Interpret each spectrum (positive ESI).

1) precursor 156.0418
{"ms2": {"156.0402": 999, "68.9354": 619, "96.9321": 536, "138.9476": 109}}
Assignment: Best ion formula, uncertain: C3H11NO4P+. Some main peaks are unassigned, so the spectrum may be mixed.

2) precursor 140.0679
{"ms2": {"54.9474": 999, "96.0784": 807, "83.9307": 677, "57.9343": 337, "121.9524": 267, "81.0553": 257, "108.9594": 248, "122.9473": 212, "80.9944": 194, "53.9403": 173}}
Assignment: Best ion formula, uncertain: C5H11NNaO2+. The call may need more than this one scan. Some main peaks are unassigned, so the spectrum may be mixed.

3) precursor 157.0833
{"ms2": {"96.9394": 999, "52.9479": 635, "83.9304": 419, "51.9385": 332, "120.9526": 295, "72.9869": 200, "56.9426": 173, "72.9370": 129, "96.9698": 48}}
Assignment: Reads as inorganic or metal-containing ion. Confidence 0.80.

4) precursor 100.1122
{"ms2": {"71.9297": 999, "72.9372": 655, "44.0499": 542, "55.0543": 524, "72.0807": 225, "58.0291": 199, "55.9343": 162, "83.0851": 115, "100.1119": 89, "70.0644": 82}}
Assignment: Likely formula C6H13N ([M+H]+, ion C6H14N+). Some main peaks are unassigned, so the spectrum may be mixed.

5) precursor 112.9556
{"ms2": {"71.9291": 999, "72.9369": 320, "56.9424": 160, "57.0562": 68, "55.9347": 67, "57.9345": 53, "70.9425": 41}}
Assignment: Reads as inorganic or metal-containing ion. Confidence 0.80.

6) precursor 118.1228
{"ms2": {"59.0733": 999, "58.0654": [788, "C3H8N+ loss of C3H8O"], "44.0499": [720, "C2H6N+ loss of C4H10O"], "100.1122": [459, "C6H14N+ loss of H2O"], "72.0813": [445, "C4H10N+ loss of C2H6O"], "45.0339": [229, "C2H5O+ loss of C4H11N"], "118.1232": [221, "C6H16NO+ precursor"], "74.0972": [205, "C4H12N+ loss of C2H4O"], "72.9369": 172, "46.0655": [147, "C2H8N+ loss of C4H8O"]}}
Assignment: Likely N,N-Diethylethanolamine, CCN(CC)CCO (C6H15NO, [M+H]+). Confidence 0.80.
Candidates for C6H15NO [M+H]+, with the chance of each: N,N-Diethylethanolamine, CCN(CC)CCO: 0.80 | other: 0.20

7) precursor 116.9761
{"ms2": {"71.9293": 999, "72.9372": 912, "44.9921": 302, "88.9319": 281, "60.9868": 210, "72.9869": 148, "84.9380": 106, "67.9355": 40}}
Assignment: Reads as inorganic or metal-containing ion. Confidence 0.80.

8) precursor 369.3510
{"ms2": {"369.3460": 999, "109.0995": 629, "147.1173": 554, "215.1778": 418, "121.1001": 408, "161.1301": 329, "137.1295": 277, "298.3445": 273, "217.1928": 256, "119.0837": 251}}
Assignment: Small ions: 147.1173 C11H15+. Formula: undetermined. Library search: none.

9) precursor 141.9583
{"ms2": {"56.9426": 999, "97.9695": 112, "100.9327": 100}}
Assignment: Reads as inorganic or metal-containing ion. Confidence 0.80.

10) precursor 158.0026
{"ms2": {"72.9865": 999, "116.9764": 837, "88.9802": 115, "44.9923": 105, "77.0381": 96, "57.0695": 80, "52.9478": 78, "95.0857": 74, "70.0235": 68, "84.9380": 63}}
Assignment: Reads as inorganic or metal-containing ion. Confidence 0.80.

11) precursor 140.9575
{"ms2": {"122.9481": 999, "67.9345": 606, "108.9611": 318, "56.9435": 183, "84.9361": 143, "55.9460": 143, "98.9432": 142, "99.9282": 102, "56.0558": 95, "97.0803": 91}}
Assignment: Reads as inorganic or metal-containing ion. Confidence 0.80.

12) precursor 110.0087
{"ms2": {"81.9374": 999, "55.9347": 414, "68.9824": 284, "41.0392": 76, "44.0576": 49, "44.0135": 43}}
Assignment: Reads as inorganic or metal-containing ion. Confidence 0.80.

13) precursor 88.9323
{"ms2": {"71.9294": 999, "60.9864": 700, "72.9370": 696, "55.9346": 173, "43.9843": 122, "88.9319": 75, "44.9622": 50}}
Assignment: Reads as inorganic or metal-containing ion. Confidence 0.80.

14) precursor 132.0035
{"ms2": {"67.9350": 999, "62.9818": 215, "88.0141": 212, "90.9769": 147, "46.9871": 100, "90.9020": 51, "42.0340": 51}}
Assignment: Reads as inorganic or metal-containing ion. Confidence 0.80.

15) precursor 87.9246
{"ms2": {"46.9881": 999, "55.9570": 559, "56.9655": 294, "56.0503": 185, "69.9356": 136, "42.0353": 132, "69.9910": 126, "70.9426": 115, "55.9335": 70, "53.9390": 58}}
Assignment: Reads as inorganic or metal-containing ion. Confidence 0.80.

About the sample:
Source: Homo sapiens
Acquired on: 6545 Q-TOF LC/MS
Study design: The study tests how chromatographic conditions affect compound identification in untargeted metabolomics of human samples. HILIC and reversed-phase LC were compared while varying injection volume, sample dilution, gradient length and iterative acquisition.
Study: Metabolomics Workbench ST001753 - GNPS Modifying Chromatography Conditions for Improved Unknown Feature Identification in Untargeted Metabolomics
Tags: GNPS
